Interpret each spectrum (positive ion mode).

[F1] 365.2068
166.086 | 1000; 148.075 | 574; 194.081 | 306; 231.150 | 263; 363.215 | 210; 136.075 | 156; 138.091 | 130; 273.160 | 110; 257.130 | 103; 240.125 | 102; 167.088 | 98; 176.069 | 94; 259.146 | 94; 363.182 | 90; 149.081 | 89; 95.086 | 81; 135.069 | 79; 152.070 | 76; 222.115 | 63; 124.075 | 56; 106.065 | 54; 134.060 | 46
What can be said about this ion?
Ion formula probably C19H29N2O5+. A better scan would help confirm this. (p = 0.72). RT 4.9 min.
Annotated peaks: 273.160: C16H21N2O2+ (C3H8O3 lost); 259.146: C15H19N2O2+; 240.125: C12H18NO4+; 231.150: C14H19N2O+; 194.081: C10H12NO3+; 176.069: C10H10NO2+; 166.086: C9H12NO2+; 152.070: C8H10NO2+; 149.081: C6H13O4+; 148.075: C9H10NO+; 138.091: C8H12NO+; 136.075: C8H10NO+; 134.060: C8H8NO+; 124.075: C7H10NO+; 106.065: C7H8N+; 95.086: C7H11+

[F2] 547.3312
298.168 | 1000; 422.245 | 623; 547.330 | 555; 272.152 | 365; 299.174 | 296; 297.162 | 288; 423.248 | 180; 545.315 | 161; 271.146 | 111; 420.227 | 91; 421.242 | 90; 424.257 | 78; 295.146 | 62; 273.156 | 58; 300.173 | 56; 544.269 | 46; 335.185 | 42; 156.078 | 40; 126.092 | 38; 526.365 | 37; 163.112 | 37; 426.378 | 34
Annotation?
Ion formula probably C32H43N4O4+. A better scan would help confirm this. (p = 0.72). RT 4.9 min.
Annotated peaks: 547.330: precursor; 421.242: C26H33N2O3+; 335.185: C20H23N4O+

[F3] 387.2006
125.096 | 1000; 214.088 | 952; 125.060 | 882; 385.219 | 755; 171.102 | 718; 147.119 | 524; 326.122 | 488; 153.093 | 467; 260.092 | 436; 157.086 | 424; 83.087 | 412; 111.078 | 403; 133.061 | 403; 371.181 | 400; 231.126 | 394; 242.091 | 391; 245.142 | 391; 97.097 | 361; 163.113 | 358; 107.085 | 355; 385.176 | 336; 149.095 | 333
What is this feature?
Ion formula probably C19H31O8+. A better scan would help confirm this. Some main peaks are unassigned, so the spectrum may be mixed. RT 4.9 min.

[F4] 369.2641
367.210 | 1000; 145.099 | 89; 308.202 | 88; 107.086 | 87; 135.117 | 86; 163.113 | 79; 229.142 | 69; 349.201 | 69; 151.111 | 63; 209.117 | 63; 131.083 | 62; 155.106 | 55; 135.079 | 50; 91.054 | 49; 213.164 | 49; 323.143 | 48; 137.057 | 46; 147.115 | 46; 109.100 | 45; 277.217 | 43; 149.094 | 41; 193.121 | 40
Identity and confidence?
Ion formula probably C21H37O5+. A better scan would help confirm this. Some main peaks are unassigned, so the spectrum may be mixed. RT 5.1 min.

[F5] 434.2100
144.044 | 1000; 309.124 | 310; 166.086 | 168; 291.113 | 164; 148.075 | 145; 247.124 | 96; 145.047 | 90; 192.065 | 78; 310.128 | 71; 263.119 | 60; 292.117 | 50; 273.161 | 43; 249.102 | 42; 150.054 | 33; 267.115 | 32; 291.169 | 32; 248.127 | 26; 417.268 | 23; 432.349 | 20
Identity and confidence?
Likely formula C25H27N3O4 ([M+H]+, ion C25H28N3O4+). (p = 0.79). RT 5.1 min.
Annotated peaks: 263.119: C17H15N2O+; 249.102: C16H13N2O+; 247.124: C17H15N2+; 192.065: C10H10NO3+; 166.086: C9H12NO2+; 148.075: C9H10NO+; 144.044: C9H6NO+

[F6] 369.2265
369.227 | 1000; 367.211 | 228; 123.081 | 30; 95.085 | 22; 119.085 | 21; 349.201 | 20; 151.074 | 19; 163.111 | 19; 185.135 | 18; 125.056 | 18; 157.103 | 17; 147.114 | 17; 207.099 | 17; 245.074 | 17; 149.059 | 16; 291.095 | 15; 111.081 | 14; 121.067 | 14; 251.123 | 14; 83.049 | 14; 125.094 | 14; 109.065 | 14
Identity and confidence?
Composition C18H34NaO6+; not identified further. This ion alone may not settle the call. RT 5.1 min.

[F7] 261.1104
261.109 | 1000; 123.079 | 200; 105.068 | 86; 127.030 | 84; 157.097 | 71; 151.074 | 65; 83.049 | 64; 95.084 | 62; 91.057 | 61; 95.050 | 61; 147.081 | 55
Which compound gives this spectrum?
Ion formula probably C13H18NaO4+. A better scan would help confirm this. (p = 0.78). RT 5.1 min.
Annotated peaks: 261.109: precursor; 151.074: C9H11O2+; 147.081: C10H11O+; 123.079: C8H11O+; 95.050: C6H7O+; 83.049: C5H7O+

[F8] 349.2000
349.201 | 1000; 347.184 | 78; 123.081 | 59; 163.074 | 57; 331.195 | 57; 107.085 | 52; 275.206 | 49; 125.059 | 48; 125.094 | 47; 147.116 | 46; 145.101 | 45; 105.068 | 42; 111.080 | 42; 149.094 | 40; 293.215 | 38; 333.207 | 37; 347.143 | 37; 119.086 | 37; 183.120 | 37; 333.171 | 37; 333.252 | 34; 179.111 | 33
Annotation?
Ion formula probably C20H29O5+. (p = 0.54). RT 5.2 min.
Annotated peaks: 349.201: precursor; 333.171: C19H25O5+ (CH4 lost); 163.074: C10H11O2+; 149.094: C10H13O+; 147.116: C11H15+; 145.101: C11H13+; 125.094: C8H13O+; 125.059: C7H9O2+; 123.081: C8H11O+; 119.086: C9H11+; 111.080: C7H11O+; 107.085: C8H11+; 105.068: C8H9+

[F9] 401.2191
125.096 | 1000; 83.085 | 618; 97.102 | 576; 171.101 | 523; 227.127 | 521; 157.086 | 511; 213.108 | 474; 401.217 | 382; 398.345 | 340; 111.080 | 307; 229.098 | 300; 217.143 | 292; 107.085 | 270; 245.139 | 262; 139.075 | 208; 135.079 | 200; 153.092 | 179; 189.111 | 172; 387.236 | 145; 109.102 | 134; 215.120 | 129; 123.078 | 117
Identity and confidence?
Ion formula probably C20H33O8+. (p = 0.78). RT 5.2 min.
Annotated peaks: 401.217: precursor; 245.139: C12H21O5+; 227.127: C12H19O4+; 217.143: C11H21O4+; 189.111: C9H17O4+; 171.101: C9H15O3+; 157.086: C8H13O3+; 153.092: C9H13O2+; 139.075: C8H11O2+; 135.079: C9H11O+; 125.096: C8H13O+; 111.080: C7H11O+; 109.102: C8H13+; 107.085: C8H11+; 97.102: C7H13+; 83.085: C6H11+

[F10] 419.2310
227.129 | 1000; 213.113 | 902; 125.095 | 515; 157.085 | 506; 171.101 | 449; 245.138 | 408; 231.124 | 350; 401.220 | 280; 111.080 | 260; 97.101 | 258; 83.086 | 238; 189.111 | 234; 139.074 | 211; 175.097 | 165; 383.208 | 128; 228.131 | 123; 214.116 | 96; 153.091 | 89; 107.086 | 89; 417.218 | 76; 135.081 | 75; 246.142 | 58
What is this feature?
Ion formula probably C20H35O9+. RT 5.2 min.
Annotated peaks: 401.220: C20H33O8+ (H2O lost); 383.208: C20H31O7+ (2 H2O lost); 245.138: C12H21O5+; 231.124: C11H19O5+; 227.129: C12H19O4+; 213.113: C11H17O4+; 189.111: C9H17O4+; 175.097: C8H15O4+; 171.101: C9H15O3+; 157.085: C8H13O3+; 153.091: C9H13O2+; 139.074: C8H11O2+; 135.081: C9H11O+; 125.095: C8H13O+; 111.080: C7H11O+; 107.086: C8H11+; 97.101: C7H13+; 83.086: C6H11+

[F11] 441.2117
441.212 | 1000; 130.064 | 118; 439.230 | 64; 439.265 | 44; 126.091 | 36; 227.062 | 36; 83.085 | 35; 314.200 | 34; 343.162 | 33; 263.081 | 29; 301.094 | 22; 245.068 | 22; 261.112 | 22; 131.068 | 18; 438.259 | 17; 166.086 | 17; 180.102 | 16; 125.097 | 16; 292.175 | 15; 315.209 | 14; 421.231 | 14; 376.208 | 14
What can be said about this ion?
Composition C20H34NaO9+; not identified further. A better scan would help confirm this. RT 5.2 min.

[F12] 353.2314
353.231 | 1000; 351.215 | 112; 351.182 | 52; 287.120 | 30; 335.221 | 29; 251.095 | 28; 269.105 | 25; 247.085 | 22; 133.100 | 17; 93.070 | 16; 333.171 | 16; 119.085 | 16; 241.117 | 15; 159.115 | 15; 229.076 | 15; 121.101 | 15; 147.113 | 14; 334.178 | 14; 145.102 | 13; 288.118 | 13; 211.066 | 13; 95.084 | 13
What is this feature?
Ion formula probably C20H33O5+. RT 5.2 min.

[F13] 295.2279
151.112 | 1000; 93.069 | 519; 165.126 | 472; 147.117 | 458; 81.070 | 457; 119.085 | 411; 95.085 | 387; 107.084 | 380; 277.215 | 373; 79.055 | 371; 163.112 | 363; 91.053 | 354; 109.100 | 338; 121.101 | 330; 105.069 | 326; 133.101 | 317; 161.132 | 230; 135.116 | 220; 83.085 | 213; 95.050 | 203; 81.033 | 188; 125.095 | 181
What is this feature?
A weak lead: FA 18:3;O, C18H30O3, [M+H]+. (p = 0.69). RT 5.2 min.
Annotated peaks: 277.215: C18H29O2+ (H2O lost); 165.126: C11H17O+; 163.112: C11H15O+; 161.132: C12H17+; 151.112: C10H15O+; 147.117: C11H15+; 135.116: C10H15+; 133.101: C10H13+; 125.095: C8H13O+; 121.101: C9H13+; 119.085: C9H11+; 109.100: C8H13+; 107.084: C8H11+; 105.069: C8H9+; 95.085: C7H11+; 95.050: C6H7O+; 93.069: C7H9+; 91.053: C7H7+; 83.085: C6H11+; 81.070: C6H9+; 81.033: C5H5O+; 79.055: C6H7+

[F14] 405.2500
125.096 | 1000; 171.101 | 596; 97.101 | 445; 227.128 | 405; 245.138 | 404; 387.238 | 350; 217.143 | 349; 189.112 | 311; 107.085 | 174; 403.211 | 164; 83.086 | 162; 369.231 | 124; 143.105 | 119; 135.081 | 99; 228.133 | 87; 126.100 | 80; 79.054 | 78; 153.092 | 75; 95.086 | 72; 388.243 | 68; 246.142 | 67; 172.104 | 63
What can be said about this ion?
Ion formula probably C20H37O8+. RT 5.3 min.
Annotated peaks: 387.238: C20H35O7+ (H2O lost); 245.138: C12H21O5+; 227.128: C12H19O4+; 217.143: C11H21O4+; 189.112: C9H17O4+; 171.101: C9H15O3+; 153.092: C9H13O2+; 143.105: C8H15O2+; 135.081: C9H11O+; 125.096: C8H13O+; 107.085: C8H11+; 97.101: C7H13+; 95.086: C7H11+; 83.086: C6H11+; 79.054: C6H7+

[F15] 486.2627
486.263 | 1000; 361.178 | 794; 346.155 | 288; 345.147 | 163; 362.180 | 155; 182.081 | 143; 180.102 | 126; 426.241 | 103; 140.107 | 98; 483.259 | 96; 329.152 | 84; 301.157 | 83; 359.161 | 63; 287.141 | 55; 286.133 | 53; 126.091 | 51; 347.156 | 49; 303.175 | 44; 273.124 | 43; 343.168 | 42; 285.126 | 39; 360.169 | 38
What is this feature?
Ion formula probably C26H36N3O6+. A better scan would help confirm this. (p = 0.72). RT 5.3 min.
Annotated peaks: 486.263: precursor; 426.241: C24H32N3O4+ (C2H4O2 lost); 343.168: C24H23O2+; 329.152: C23H21O2+; 303.175: C22H23O+; 287.141: C16H19N2O3+; 273.124: C15H17N2O3+; 182.081: C9H12NO3+; 180.102: C10H14NO2+; 140.107: C8H14NO+; 126.091: C7H12NO+

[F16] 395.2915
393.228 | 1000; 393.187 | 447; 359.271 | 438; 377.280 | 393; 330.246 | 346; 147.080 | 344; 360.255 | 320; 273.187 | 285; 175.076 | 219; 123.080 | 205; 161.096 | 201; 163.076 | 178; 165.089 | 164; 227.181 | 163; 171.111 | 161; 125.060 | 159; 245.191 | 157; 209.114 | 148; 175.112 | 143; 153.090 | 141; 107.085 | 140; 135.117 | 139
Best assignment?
Ion formula probably C22H39N2O4+. A better scan would help confirm this. (p = 0.79). RT 5.3 min.
Annotated peaks: 377.280: C22H37N2O3+ (H2O lost); 360.255: C22H34NO3+ (H2O + NH3 lost); 359.271: C22H35N2O2+ (2 H2O lost); 245.191: C17H25O+; 209.114: C12H17O3+; 175.112: C12H15O+; 175.076: C11H11O2+; 171.111: C8H15N2O2+; 165.089: C10H13O2+; 163.076: C10H11O2+; 161.096: C11H13O+; 153.090: C9H13O2+; 147.080: C10H11O+; 135.117: C10H15+; 125.060: C7H9O2+; 123.080: C8H11O+; 107.085: C8H11+

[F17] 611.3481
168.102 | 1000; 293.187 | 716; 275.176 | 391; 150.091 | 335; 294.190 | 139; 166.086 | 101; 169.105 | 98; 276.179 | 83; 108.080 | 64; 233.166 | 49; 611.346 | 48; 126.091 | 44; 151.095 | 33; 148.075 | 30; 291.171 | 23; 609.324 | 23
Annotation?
Ion formula probably C33H47N4O7+. Likely class: Tetrapyrroles and derivatives. (p = 0.85). RT 5.3 min.
Annotated peaks: 611.346: precursor; 233.166: C14H21N2O+; 168.102: C9H14NO2+; 166.086: C9H12NO2+; 150.091: C9H12NO+; 126.091: C7H12NO+; 108.080: C7H10N+

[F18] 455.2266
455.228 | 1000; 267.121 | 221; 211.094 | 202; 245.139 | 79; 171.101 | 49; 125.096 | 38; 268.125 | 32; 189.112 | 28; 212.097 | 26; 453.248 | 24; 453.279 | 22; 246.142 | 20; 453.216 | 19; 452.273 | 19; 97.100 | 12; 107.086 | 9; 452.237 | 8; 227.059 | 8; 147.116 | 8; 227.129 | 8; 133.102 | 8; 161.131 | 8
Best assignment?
Ion formula probably C21H36NaO9+. RT 5.3 min.
Annotated peaks: 455.228: precursor; 245.139: C12H21O5+; 189.112: C9H17O4+; 171.101: C9H15O3+; 125.096: C8H13O+; 107.086: C8H11+; 97.100: C7H13+

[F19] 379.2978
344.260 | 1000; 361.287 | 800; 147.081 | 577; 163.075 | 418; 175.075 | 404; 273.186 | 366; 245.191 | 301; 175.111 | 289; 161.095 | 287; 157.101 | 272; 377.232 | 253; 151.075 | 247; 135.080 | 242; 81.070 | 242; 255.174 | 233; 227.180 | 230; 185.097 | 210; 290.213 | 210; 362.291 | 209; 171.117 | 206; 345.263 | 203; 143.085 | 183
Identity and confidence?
Ion formula probably C22H39N2O3+. (p = 0.74). RT 5.4 min.
Annotated peaks: 361.287: C22H37N2O2+ (H2O lost); 344.260: C22H34NO2+ (H2O + NH3 lost); 290.213: C18H28NO2+ (C4H11NO lost); 245.191: C17H25O+; 185.097: C13H13O+; 175.111: C12H15O+; 175.075: C11H11O2+; 171.117: C13H15+; 163.075: C10H11O2+; 161.095: C11H13O+; 157.101: C12H13+; 151.075: C9H11O2+; 147.081: C10H11O+; 143.085: C11H11+; 135.080: C9H11O+; 81.070: C6H9+

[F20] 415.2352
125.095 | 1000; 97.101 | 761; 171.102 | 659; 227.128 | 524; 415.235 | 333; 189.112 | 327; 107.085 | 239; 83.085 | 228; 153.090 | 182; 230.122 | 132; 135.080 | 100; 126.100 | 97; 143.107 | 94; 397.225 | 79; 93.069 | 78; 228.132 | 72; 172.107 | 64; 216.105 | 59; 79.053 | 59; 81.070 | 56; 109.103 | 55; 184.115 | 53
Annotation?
Ion formula probably C21H35O8+. (p = 0.67). RT 5.4 min.
Annotated peaks: 415.235: precursor; 397.225: C21H33O7+ (H2O lost); 227.128: C12H19O4+; 189.112: C9H17O4+; 171.102: C9H15O3+; 153.090: C9H13O2+; 143.107: C8H15O2+; 135.080: C9H11O+; 125.095: C8H13O+; 109.103: C8H13+; 107.085: C8H11+; 97.101: C7H13+; 93.069: C7H9+; 83.085: C6H11+; 81.070: C6H9+; 79.053: C6H7+

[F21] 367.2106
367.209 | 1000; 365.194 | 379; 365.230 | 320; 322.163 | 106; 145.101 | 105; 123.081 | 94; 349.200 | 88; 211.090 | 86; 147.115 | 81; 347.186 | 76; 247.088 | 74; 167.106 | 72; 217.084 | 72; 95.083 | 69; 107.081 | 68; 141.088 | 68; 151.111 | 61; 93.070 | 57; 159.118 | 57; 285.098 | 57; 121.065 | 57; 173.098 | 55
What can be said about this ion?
Ion formula probably C20H31O6+. RT 5.5 min.

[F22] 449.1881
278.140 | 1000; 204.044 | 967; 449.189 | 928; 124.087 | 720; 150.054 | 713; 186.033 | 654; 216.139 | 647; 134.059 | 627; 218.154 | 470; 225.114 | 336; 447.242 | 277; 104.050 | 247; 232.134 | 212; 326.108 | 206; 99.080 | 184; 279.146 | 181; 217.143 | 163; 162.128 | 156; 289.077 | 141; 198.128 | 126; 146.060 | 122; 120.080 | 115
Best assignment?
Likely formula C21H28N4O5S ([M+H]+, ion C21H29N4O5S+). A better scan would help confirm this. (p = 0.71). RT 5.5 min.
Annotated peaks: 449.189: precursor; 162.128: C11H16N+; 150.054: C8H8NO2+; 146.060: C9H8NO+; 134.059: C8H8NO+; 124.087: C6H10N3+; 120.080: C8H10N+; 104.050: C7H6N+; 99.080: C6H11O+

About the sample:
Source: Homo sapiens
Mass spectrometer: maXis
Study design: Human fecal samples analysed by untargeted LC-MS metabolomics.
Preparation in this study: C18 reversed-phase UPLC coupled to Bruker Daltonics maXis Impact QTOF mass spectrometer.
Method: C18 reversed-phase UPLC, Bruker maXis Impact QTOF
Material: feces
Project: ONR - Human- QTOF
Keywords: human, fecal
MassIVE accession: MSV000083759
